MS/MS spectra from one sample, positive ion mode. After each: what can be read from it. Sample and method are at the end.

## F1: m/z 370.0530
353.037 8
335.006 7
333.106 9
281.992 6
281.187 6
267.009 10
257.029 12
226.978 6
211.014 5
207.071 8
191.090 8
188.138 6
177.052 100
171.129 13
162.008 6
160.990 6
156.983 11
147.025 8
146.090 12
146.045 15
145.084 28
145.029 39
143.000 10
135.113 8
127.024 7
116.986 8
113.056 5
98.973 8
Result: Ion formula probably C13H17KNO9+. Another ion of the same compound would help confirm this. Elutes at 1.5 min.
Peak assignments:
- 127.024: C2H7O6+
- 145.029: C9H5O2+
- 145.084: C7H13O3+
- 146.045: C5H8NO4+
- 177.052: C10H9O3+
- 191.090: C8H15O5+
- 211.014: C11H8KO2+
- 226.978: C3H8KO9+
- 257.029: C10H9O8+
- 267.009: C6H12KO9+

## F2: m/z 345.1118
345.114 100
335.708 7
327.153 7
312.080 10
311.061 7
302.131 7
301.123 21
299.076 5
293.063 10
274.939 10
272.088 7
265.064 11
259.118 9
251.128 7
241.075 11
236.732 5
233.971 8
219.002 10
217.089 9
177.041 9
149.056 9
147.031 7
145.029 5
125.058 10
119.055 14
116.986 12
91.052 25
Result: Ion formula probably C13H22NaO9+. Another ion of the same compound would help confirm this. Elutes at 1.7 min.

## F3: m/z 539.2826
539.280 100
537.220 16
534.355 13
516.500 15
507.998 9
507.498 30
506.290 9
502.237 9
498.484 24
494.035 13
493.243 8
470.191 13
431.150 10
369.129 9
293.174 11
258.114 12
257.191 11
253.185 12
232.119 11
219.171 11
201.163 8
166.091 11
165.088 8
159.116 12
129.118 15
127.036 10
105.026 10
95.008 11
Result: Neutral losses: C2H6O to 493.243. By mass alone: 159.116 C12H15+. Formula: undetermined. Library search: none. Elutes at 3.4 min.

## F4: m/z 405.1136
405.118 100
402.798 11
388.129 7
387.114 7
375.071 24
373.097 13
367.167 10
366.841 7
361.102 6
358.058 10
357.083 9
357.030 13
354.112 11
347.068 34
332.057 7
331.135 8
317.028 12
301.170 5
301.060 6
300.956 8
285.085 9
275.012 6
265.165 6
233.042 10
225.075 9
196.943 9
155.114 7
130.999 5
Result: Ion formula C20H21O9+; adduct and structure open. This scan alone may not settle the call. Elutes at 6.0 min.

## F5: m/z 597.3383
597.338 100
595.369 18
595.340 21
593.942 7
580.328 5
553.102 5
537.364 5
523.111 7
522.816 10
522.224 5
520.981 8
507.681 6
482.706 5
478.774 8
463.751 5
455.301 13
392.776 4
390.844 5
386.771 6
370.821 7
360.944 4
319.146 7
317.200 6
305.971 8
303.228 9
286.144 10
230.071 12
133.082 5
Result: Ion formula C30H54KO9+; adduct and structure open. Another ion of the same compound would help confirm this. Elutes at 10.4 min.

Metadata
Organism: Citrus sinensis
Acquired on: maXis 4G
Extract: ethanol (100%)
Material: leaf
Dataset: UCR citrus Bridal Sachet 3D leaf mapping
